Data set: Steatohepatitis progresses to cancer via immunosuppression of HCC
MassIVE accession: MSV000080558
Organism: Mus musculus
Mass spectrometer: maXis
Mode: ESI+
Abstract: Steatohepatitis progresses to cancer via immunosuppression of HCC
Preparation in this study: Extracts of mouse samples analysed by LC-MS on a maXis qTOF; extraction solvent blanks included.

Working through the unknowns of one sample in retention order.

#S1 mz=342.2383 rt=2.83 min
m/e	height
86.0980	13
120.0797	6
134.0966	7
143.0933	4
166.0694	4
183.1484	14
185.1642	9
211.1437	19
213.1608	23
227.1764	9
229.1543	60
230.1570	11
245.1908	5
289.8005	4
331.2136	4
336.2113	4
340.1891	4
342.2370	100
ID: Tentatively diprotin A, CCC(C)C(N)C(=O)N1CCCC1C(=O)NC(C(=O)O)C(C)CC or a related isomer (C17H31N3O4, [M+H]+). (p = 0.59).
Possible structures for C17H31N3O4 [M+H]+ (probability): diprotin A, CCC(C)C(N)C(=O)N1CCCC1C(=O)NC(C(=O)O)C(C)CC, p=0.15; other, p=0.85
Peak assignments: 342.2370 C17H32N3O4+ (precursor); 229.1543 C11H21N2O3+; 227.1764 C12H23N2O2+; 213.1608 C11H21N2O2+; 211.1437 C11H19N2O2+; 185.1642 C10H21N2O+; 183.1484 C10H19N2O+; 134.0966 C9H12N+

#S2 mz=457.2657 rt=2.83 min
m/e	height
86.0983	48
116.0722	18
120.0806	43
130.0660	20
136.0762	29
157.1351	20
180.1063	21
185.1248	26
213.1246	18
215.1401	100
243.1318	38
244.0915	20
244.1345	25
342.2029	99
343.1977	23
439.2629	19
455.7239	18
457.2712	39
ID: Tentative composition C21H37N4O7+. (p = 0.80).
Possible structures for C21H36N4O7 [M+H]+ (probability): CCC(C)C(NC(=O)CCC(N)C(=O)O)C(=O)NC(C(=O)N1CCCC1C(=O)O)C(C)C (in silico), p=0.04; CCC(C)C(NC(=O)C(N)CCC(=O)O)C(=O)NC(C(=O)N1CCCC1C(=O)O)C(C)C (in silico), p=0.03; CC(C)CC(N)C(=O)NC(CCC(=O)O)C(=O)NC(C(=O)N1CCCC1C(=O)O)C(C)C (in silico), p=0.03; other, p=0.90
Peak assignments: 457.2712 C21H37N4O7+ (precursor); 343.1977 C15H27N4O5+; 342.2029 C16H28N3O5+; 244.1345 C15H18NO2+; 243.1318 C6H19N4O6+; 215.1401 C10H19N2O3+; 213.1246 C10H17N2O3+; 136.0762 C8H10NO+; 130.0660 C9H8N+; 120.0806 C8H10N+

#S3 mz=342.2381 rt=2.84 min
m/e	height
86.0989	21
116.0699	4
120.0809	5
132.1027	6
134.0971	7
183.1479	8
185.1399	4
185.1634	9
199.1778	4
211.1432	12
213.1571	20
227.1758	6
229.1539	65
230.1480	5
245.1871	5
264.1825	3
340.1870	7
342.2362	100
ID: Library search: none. No formula scored well. By mass alone: 134.0971 C9H12N+, 132.1027 C6H14NO2+, 120.0809 C8H10N+, 116.0699 C5H10NO2+.
